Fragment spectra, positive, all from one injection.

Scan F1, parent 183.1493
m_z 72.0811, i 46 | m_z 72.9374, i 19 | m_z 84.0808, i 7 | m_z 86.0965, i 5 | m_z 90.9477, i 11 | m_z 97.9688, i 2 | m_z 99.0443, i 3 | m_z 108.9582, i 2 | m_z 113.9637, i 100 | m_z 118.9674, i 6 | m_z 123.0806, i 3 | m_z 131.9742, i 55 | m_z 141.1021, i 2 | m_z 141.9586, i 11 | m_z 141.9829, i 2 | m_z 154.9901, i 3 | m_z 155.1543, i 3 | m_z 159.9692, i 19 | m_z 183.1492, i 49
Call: Reads as inorganic or metal-containing ion. Confidence 0.80. Eluted at 43 s.

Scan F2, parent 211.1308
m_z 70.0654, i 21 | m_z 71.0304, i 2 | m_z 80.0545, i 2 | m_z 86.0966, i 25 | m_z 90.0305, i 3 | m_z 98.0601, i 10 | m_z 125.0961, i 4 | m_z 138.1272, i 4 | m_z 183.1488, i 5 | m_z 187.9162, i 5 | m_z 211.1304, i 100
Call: Fragments with one fitting formula: 138.1272 C9H16N+, 86.0966 C5H12N+. Commonly read as 86.0966 (leucine or isoleucine immonium), though other structures fit. No formula scored well. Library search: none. Eluted at 71 s.

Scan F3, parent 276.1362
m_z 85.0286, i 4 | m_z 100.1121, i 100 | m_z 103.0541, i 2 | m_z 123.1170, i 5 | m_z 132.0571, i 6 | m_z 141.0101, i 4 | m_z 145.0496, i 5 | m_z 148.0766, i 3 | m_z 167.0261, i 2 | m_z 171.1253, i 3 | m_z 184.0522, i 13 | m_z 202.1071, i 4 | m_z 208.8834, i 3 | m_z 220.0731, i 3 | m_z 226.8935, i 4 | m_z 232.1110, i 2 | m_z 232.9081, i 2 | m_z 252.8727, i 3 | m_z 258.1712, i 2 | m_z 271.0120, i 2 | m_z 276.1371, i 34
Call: Fragments with one fitting formula: 100.1121 C6H14N+. Tentative formulas, best first: C12H23NO4P+ (60% of fragment height). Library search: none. Eluted at 36 s.

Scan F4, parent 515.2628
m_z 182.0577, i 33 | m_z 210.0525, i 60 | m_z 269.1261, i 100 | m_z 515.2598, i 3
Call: Best ion formula, uncertain: C28H36N4NaO4+. Confidence 0.53. Eluted at 41 s.
Fragment ions: 515.2598 precursor | 269.1261 C14H18N2NaO2+ | 210.0525 C11H9NNaO2+ | 182.0577 C10H9NNaO+

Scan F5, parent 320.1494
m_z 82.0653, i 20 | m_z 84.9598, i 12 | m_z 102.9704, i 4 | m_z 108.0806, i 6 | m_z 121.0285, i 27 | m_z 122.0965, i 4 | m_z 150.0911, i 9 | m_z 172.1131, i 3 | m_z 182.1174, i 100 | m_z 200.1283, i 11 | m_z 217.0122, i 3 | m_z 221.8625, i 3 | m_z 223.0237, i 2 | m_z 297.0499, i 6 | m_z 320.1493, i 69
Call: [M+H]+ of C17H21NO5; a weak lead is COC(=O)C1C(OC(=O)c2cccc(O)c2)CC2CCC1N2C or something close to it. Class: Benzene and substituted derivatives. Confidence 0.50. Eluted at 45 s.
Structure candidates for C17H21NO5 [M+H]+, most likely first: COC(=O)C1C(OC(=O)c2cccc(O)c2)CC2CCC1N2C 0.33 | COC(=O)C1C(OC(=O)c2ccc(O)cc2)CC2CCC1N2C 0.26 | other 0.41
Fragment ions: 320.1493 precursor | 200.1283 C10H18NO3+ | 182.1174 C10H16NO2+ | 150.0911 C9H12NO+ | 121.0285 C7H5O2+ | 108.0806 C7H10N+ | 82.0653 C5H8N+

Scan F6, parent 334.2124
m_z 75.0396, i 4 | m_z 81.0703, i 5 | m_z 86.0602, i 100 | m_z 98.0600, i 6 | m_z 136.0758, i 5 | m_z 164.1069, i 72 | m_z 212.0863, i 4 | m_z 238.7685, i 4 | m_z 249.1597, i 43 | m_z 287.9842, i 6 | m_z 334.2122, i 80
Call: Likely formula C18H27N3O3 ([M+H]+, ion C18H28N3O3+). Confidence 0.81. Eluted at 44 s.
Fragment ions: 334.2122 precursor | 249.1597 C14H21N2O2+ | 164.1069 C10H14NO+ | 136.0758 C8H10NO+ | 98.0600 C5H8NO+ | 86.0602 C4H8NO+ | 81.0703 C6H9+

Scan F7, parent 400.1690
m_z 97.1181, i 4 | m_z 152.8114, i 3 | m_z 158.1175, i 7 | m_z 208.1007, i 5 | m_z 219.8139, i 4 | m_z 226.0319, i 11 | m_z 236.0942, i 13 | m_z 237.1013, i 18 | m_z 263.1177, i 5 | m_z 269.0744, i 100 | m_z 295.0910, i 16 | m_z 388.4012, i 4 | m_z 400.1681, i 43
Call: [M+H]+ of C21H25N3O3S; best candidate, uncertain: 7-Hydroxy Quetiapine, OCCOCCN1CCN(C2=Nc3ccc(O)cc3Sc3ccccc32)CC1. Class: Benzothiazepines. Confidence 0.67. Eluted at 42 s.
Structure candidates for C21H25N3O3S [M+H]+, most likely first: 7-Hydroxy Quetiapine, OCCOCCN1CCN(C2=Nc3ccc(O)cc3Sc3ccccc32)CC1 0.67 | Quetiapine Sulfoxide, [O-][S+]1c2ccccc2N=C(N2CCN(CCOCCO)CC2)c2ccccc21 0.06 | OCCOCCN1CCN(C2=Nc3cc(O)ccc3Sc3ccccc32)CC1 0.04 | other 0.23
Fragment ions: 400.1681 precursor | 295.0910 C17H15N2OS+ | 269.0744 C15H13N2OS+ | 263.1177 C17H15N2O+ | 237.1013 C15H13N2O+ | 236.0942 C15H12N2O+• | 226.0319 C13H8NOS+ | 208.1007 C8H18NO3S+ | 158.1175 C8H16NO2+

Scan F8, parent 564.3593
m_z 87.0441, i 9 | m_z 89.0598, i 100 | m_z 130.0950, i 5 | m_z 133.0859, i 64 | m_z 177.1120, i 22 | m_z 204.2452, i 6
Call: [M+NH4]+ of C24H50O13; best candidate, uncertain: dodecaethylene glycol, OCCOCCOCCOCCOCCOCCOCCOCCOCCOCCOCCOCCO. Class: Organooxygen compounds. Confidence 0.60. Eluted at 55 s.
Structure candidates for C24H50O13 [M+NH4]+, most likely first: dodecaethylene glycol, OCCOCCOCCOCCOCCOCCOCCOCCOCCOCCOCCOCCO 0.60 | other 0.40
Fragment ions: 177.1120 C8H17O4+ | 133.0859 C6H13O3+ | 89.0598 C4H9O2+ | 87.0441 C4H7O2+

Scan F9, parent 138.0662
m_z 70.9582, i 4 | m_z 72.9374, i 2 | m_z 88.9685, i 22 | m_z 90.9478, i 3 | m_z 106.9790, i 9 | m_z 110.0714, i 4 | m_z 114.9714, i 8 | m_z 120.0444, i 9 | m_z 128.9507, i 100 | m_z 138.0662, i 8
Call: Best ion formula, uncertain: C6H8N3O+. The call may need more than this one scan. Some main peaks are unassigned, so the spectrum may be mixed. Eluted at 43 s.

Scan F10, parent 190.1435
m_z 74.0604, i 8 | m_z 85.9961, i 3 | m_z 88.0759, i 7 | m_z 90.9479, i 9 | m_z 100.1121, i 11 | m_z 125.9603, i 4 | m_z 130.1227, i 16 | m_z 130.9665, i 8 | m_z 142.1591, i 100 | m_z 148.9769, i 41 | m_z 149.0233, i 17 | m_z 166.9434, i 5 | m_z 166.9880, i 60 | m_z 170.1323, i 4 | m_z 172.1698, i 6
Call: Best ion formula, uncertain: C9H20NO3+. Eluted at 51 s.

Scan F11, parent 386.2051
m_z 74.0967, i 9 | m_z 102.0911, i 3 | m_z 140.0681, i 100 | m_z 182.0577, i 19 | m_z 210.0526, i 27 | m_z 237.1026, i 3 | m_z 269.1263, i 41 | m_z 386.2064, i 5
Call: Fragments with one fitting formula: 74.0967 C4H12N+. Tentative formulas, best first: C19H29N3NaO4+ (91% of fragment height). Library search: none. Eluted at 41 s.

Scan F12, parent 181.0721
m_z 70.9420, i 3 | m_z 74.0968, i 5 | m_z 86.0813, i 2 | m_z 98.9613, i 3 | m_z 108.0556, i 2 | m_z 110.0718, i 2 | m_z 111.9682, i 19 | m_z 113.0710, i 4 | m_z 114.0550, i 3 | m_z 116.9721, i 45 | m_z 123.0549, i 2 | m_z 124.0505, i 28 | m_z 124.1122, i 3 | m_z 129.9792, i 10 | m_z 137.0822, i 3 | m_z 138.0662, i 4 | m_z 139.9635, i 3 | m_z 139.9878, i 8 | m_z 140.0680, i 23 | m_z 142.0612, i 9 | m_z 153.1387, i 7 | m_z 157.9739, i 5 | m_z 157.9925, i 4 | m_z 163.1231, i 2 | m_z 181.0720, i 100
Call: Likely formula C7H8N4O2 ([M+H]+, ion C7H9N4O2+). Eluted at 51 s.

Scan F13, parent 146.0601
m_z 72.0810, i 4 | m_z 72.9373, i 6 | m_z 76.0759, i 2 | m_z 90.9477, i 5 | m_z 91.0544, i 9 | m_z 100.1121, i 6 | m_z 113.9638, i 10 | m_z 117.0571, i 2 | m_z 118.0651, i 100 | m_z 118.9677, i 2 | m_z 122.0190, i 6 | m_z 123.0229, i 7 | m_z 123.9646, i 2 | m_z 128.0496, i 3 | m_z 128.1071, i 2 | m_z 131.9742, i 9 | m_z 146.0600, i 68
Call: Composition C9H8NO+; not identified further. This scan alone may not settle the call. Confidence 0.98. Eluted at 38 s.
Fragment ions: 146.0600 precursor | 118.0651 C8H8N+ | 91.0544 C7H7+

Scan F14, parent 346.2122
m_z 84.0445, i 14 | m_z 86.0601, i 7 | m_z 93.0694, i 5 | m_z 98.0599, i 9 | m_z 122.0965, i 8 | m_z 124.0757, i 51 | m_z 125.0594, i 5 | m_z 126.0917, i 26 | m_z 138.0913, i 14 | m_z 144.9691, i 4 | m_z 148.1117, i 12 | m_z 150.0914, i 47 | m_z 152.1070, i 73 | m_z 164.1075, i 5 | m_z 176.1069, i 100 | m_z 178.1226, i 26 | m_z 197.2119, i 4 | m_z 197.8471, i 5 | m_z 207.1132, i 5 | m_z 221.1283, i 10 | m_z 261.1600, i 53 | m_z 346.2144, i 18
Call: Best ion formula, uncertain: C19H28N3O3+. Confidence 0.60. Eluted at 44 s.
Fragment ions: 346.2144 precursor | 261.1600 C15H21N2O2+ | 221.1283 C12H17N2O2+ | 207.1132 C11H15N2O2+ | 178.1226 C11H16NO+ | 176.1069 C11H14NO+ | 164.1075 C10H14NO+ | 152.1070 C9H14NO+ | 150.0914 C9H12NO+ | 148.1117 C10H14N+ | 138.0913 C8H12NO+ | 126.0917 C7H12NO+ | 125.0594 C7H9O2+ | 124.0757 C7H10NO+ | 122.0965 C8H12N+ | 98.0599 C5H8NO+ | 93.0694 C7H9+ | 86.0601 C4H8NO+ | 84.0445 C4H6NO+

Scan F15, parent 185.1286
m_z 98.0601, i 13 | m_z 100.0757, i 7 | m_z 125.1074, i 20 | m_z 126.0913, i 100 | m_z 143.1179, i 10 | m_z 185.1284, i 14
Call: Likely N-[3-(2-oxopyrrolidin-1-yl)propyl]acetamide, CC(=O)NCCCN1CCCC1=O (C9H16N2O2, [M+H]+). Class: Pyrrolidines. Confidence 0.77. Eluted at 36 s.
Structure candidates for C9H16N2O2 [M+H]+, most likely first: N-[3-(2-oxopyrrolidin-1-yl)propyl]acetamide, CC(=O)NCCCN1CCCC1=O 0.77 | other 0.23
Fragment ions: 185.1284 precursor | 143.1179 C7H15N2O+ | 126.0913 C7H12NO+ from *CCCN1CCCC1=O | 125.1074 C7H13N2+ | 100.0757 C5H10NO+ | 98.0601 C5H8NO+

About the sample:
Listed for the study as a whole: Homo sapiens, Solanum lycopersicum
Mass spectrometer: Q Exactive
Method: C18 chromatography, positive mode, Q Exactive
Material: human serum (NIST SRM 1950)
Extract: 70/30 methanol/water, SPE
Group: mixture percent fecal 1_fecal 2_tomato_serum: 0_0_0_100
Study: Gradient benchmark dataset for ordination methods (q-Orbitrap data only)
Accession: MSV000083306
